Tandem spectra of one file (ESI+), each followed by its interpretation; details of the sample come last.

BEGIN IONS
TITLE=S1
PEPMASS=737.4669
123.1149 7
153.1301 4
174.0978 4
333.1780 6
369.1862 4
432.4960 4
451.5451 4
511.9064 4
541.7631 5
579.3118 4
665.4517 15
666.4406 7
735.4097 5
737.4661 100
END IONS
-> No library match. Formula: undetermined. Elutes at 6.0 min.

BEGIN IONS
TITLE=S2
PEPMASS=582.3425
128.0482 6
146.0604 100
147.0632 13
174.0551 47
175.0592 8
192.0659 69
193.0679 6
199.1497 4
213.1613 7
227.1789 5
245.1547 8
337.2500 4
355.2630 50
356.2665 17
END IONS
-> Likely formula C34H47NO7 ([M+H]+, ion C34H48NO7+). Likely class: Steroids and steroid derivatives. This scan alone may not settle the call. Elutes at 6.2 min.
Chance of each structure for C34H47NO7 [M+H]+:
CC(CCC(=O)O)C1CCC2C3C(O)CC4CC(OC(=O)CC5C(=O)Nc6ccccc65)CCC4(C)C3CC(O)C12C (in silico), p=15%
none of these, p=85%

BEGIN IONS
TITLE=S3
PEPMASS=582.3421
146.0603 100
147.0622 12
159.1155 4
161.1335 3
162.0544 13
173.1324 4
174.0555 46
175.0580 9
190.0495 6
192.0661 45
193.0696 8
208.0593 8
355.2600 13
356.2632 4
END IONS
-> Ion formula probably C34H48NO7+. This scan alone may not settle the call. Elutes at 5.9 min.

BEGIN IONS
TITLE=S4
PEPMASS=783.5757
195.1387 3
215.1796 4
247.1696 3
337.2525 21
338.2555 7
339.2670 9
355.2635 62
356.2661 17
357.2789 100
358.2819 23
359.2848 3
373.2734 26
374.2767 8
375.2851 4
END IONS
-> Tentatively CC(CCC(=O)O)C1CCC2C3C(O)CC4CC(OC(=O)CCC(C)C5CCC6C7C(O)CC8CC(O)CCC8(C)C7CC(O)C56C)CCC4(C)C3CCC12C or a related isomer (C48H78O8, [M+H]+). Elutes at 6.1 min.
Chance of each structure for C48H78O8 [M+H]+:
CC(CCC(=O)O)C1CCC2C3C(O)CC4CC(OC(=O)CCC(C)C5CCC6C7C(O)CC8CC(O)CCC8(C)C7CC(O)C56C)CCC4(C)C3CCC12C, p=38%
CC(CCC(=O)OC1CCC2(C)C(C1)CC(O)C1C2CC(O)C2(C)C(C(C)CCC(=O)O)CCC12)C1CCC2C3CCC4CC(O)CCC4(C)C3CC(O)C12C, p=10%
CC(CCC(=O)OC1CCC2(C)C(C1)CC(O)C1C2CC(O)C2(C)C(C(C)CCC(=O)O)CCC12)C1CCC2C3C(O)CC4CC(O)CCC4(C)C3CCC12C, p=7%
none of these, p=45%

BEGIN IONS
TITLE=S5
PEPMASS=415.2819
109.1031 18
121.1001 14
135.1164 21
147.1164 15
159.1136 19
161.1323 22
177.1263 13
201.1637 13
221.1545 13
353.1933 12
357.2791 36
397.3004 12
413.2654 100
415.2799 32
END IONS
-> Ion formula C24H40NaO4+; adduct and structure open. Likely class: Steroids and steroid derivatives. Elutes at 5.7 min.

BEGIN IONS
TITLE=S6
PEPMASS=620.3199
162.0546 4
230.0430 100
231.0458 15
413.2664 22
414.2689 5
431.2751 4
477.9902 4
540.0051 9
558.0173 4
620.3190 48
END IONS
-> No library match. Formula candidates: C29H51NO11P+ (score 0.16, explains 67%). Elutes at 5.9 min.

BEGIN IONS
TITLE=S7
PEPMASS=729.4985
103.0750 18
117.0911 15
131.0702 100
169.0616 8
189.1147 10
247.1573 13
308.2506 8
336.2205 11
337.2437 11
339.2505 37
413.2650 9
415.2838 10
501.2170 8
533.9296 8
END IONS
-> Ion formula probably C36H73O14+. This scan alone may not settle the call. Elutes at 6.2 min.
Chance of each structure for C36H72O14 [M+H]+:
CC(O)COC(C)COC(C)COC(C)COC(C)COC(C)COC(C)COC(C)COC(C)COC(C)COC(C)COCCC(=O)O, p=15%
none of these, p=85%

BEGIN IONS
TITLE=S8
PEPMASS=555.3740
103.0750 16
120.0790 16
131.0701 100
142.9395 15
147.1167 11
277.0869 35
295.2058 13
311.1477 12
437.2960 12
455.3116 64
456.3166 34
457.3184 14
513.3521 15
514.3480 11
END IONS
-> Ion formula probably C40H47N2+. Another ion of the same compound would help confirm this. Much of the strong signal is not assigned to this ion. Elutes at 5.4 min.

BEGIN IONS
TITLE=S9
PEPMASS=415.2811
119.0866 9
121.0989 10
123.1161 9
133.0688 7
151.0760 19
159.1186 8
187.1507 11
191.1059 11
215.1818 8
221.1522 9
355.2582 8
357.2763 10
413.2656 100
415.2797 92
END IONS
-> Ion formula probably C24H40NaO4+. Elutes at 6.2 min.

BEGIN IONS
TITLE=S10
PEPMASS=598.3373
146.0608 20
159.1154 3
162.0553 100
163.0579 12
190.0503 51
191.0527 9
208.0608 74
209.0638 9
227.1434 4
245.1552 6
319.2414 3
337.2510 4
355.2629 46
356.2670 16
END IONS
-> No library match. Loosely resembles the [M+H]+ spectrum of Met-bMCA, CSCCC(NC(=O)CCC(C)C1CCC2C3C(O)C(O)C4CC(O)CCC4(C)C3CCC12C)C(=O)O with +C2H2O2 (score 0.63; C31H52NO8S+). Formula: undetermined. Elutes at 5.9 min.

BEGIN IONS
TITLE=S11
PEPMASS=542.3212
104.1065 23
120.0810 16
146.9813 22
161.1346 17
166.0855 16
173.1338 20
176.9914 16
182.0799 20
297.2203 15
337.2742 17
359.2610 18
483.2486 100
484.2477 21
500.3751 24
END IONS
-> Ion formula probably C26H50NNaO7P+. Elutes at 6.4 min.

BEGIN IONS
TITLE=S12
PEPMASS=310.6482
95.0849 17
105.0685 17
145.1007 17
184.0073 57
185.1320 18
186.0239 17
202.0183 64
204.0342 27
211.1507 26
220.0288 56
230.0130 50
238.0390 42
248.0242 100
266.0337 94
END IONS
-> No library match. Formula: undetermined. Elutes at 6.2 min.

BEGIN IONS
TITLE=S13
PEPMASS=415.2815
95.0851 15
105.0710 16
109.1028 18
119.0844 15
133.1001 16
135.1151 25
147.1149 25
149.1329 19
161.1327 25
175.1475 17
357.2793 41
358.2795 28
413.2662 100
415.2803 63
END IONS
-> Ion formula C24H40NaO4+; adduct and structure open. Likely class: Steroids and steroid derivatives. Elutes at 5.5 min.

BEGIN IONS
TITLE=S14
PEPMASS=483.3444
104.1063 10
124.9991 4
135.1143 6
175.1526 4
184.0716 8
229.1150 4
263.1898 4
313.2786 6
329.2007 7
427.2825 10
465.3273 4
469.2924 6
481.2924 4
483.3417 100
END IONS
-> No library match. Formula: undetermined. Neutral losses: C4H8 to 427.2825. Low-mass fragments fit 104.1063 C5H14NO+. Elutes at 6.7 min.

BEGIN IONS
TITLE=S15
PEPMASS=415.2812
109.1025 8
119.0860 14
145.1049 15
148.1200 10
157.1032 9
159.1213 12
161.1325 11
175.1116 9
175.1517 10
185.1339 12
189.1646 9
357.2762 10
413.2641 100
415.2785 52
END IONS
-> Ion formula probably C24H40NaO4+. Elutes at 6.3 min.

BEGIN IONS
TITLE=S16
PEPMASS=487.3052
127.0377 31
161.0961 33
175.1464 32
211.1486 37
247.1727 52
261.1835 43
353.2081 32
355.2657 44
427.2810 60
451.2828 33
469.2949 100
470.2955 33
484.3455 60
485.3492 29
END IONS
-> Ion formula probably C29H43O6+. Elutes at 6.6 min.
Chance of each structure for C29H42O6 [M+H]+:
Kendomycin, CC1=CC(C)CCC2OC(C3=C(O)C(=O)C(C)=C4OC(O)(C=C43)C(C)CC(C)C1)C(C)C(O)C2C, p=45%
none of these, p=55%

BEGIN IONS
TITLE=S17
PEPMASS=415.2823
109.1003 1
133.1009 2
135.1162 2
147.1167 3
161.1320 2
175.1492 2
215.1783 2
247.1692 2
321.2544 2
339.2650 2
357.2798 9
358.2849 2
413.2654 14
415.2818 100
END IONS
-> Ion formula C24H40NaO4+; adduct and structure open. Likely class: Steroids and steroid derivatives. Elutes at 6.0 min.

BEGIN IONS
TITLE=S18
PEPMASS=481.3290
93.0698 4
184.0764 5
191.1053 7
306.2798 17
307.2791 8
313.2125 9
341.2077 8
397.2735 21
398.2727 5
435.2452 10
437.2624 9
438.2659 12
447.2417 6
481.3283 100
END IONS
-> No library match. Formula: undetermined. Low-mass fragments fit 93.0698 C7H9+. Elutes at 6.1 min.

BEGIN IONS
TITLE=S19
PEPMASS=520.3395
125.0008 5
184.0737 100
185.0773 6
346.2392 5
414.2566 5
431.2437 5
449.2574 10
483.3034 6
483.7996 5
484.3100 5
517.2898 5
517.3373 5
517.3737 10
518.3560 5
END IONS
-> Likely formula C26H50NO7P ([M+H]+, ion C26H51NO7P+). Likely class: Glycerophospholipids. Elutes at 6.3 min.

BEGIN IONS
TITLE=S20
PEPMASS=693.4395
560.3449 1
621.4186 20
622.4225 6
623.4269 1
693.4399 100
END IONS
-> Ion formula probably C33H66NaO13+. Another ion of the same compound would help confirm this. Elutes at 5.9 min.

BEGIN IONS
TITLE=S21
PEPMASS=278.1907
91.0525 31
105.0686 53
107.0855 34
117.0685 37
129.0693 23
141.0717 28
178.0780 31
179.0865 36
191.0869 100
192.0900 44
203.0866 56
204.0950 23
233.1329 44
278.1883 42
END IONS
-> Ion formula C20H24N+; adduct and structure open. Elutes at 5.9 min.

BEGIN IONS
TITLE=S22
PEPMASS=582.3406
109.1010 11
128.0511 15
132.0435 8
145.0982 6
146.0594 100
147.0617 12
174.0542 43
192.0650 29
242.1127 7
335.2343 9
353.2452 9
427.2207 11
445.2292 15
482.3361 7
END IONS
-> Likely formula C34H47NO7 ([M+H]+, ion C34H48NO7+). This scan alone may not settle the call. Elutes at 5.8 min.
Chance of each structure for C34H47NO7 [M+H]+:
CC(CCC(=O)O)C1CCC2C3C(O)CC4CC(OC(=O)CC5C(=O)Nc6ccccc65)CCC4(C)C3CC(O)C12C (in silico), p=13%
none of these, p=87%

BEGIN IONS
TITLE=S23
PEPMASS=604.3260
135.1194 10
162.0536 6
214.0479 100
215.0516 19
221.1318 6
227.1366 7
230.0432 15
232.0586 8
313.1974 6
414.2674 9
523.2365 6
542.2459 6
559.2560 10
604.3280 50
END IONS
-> Ion formula probably C34H47NNaO7+. Another ion of the same compound would help confirm this. Elutes at 5.9 min.

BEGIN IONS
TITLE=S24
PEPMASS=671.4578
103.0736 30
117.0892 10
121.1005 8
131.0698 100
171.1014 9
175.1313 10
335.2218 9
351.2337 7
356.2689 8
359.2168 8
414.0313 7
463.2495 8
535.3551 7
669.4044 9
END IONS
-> Ion formula probably C33H67O13+. This scan alone may not settle the call. Elutes at 6.0 min.
Chance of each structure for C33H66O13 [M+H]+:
CC(O)COC(C)COC(C)COC(C)COC(C)COC(C)COC(C)COC(C)COC(C)COC(C)COCCC(=O)O, p=11%
none of these, p=89%

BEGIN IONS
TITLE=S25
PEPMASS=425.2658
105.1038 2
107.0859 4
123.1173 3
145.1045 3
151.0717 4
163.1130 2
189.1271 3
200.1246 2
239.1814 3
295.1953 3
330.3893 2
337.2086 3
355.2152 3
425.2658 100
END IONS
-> Ion formula probably C25H38NaO4+. This scan alone may not settle the call. Elutes at 6.8 min.

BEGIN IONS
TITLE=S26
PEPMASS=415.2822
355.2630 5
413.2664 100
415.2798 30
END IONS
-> Ion formula C24H40NaO4+; adduct and structure open. Elutes at 6.1 min.

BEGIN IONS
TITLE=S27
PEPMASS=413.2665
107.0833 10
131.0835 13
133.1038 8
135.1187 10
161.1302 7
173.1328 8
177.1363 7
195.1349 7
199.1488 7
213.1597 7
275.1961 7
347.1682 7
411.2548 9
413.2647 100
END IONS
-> Ion formula C24H38NaO4+; adduct and structure open. Elutes at 6.2 min.

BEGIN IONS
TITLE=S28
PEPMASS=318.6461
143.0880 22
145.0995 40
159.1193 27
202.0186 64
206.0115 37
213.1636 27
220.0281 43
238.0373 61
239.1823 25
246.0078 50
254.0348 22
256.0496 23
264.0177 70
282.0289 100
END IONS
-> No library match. Formula: undetermined. Elutes at 5.9 min.

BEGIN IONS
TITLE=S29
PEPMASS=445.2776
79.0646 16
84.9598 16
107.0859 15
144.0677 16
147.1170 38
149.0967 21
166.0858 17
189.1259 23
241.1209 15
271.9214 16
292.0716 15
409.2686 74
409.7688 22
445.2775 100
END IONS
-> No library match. Formula: undetermined. Low-mass fragments fit 149.0967 C10H13O+, 147.1170 C11H15+, 107.0859 C8H11+. Elutes at 6.8 min.

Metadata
Sample origin: Mus musculus
Acquired on: maXis
Time: day after treatment: d16
Treatment stage: Post-treatment
Treatment: drinking water only (control)
Method: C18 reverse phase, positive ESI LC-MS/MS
Material: feces
